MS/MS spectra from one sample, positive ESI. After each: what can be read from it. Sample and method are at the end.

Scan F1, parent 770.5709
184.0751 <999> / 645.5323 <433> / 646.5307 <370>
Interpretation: The ion is C43H81NO8P+. A better scan would help confirm this. tR 1088 s.

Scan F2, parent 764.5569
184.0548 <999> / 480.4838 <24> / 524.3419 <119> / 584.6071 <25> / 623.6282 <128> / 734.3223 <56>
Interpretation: Ion formula probably C44H79NO7P+. A better scan would help confirm this. Some main peaks are unassigned, so the spectrum may be mixed. tR 1101 s.

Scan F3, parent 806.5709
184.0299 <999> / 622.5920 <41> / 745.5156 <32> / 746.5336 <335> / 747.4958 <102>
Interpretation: Ion formula probably C46H81NO8P+. A better scan would help confirm this. tR 1112 s.

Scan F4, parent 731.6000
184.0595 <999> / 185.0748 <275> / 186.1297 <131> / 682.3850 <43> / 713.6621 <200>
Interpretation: Ion formula probably C41H82N2O6P+. The selected precursor is its M+2 isotope peak. tR 1115 s.

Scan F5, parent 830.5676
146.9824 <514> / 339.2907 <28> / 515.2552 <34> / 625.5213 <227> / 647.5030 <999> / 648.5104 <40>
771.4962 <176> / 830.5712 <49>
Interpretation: Likely formula C46H82NO8P ([M+Na]+, ion C46H82NNaO8P+). Class: Glycerophospholipids. (p = 0.78). tR 1129 s.
Fragment ions: 146.9824 C2H5NaO4P+; 625.5213 C41H69O4+; 771.4962 C43H73NaO8P+ (loss of C3H9N); 830.5712 C46H82NNaO8P+ precursor

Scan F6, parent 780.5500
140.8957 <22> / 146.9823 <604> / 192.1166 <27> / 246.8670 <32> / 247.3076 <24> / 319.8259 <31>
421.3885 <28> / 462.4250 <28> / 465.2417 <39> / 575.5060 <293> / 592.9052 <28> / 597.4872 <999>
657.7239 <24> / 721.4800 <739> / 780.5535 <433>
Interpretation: Likely formula C42H80NO8P ([M+Na]+, ion C42H80NNaO8P+). Class: Glycerophospholipids. (p = 0.82). tR 1133 s.
Fragment ions: 146.9823 C2H5NaO4P+; 575.5060 C37H67O4+; 721.4800 C39H71NaO8P+ (loss of C3H9N); 780.5535 C42H80NNaO8P+ precursor

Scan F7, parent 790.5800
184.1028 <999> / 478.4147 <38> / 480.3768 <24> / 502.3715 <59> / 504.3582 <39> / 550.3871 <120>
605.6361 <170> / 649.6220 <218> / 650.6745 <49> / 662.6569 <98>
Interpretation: Ion formula probably C46H81NO7P+. A better scan would help confirm this. tR 1148 s.

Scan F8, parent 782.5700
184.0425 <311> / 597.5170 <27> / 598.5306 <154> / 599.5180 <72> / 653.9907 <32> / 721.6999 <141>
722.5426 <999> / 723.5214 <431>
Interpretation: Ion formula probably C44H81NO8P+. tR 1148 s.

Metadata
MS platform: LTQ Velos ETD
Sample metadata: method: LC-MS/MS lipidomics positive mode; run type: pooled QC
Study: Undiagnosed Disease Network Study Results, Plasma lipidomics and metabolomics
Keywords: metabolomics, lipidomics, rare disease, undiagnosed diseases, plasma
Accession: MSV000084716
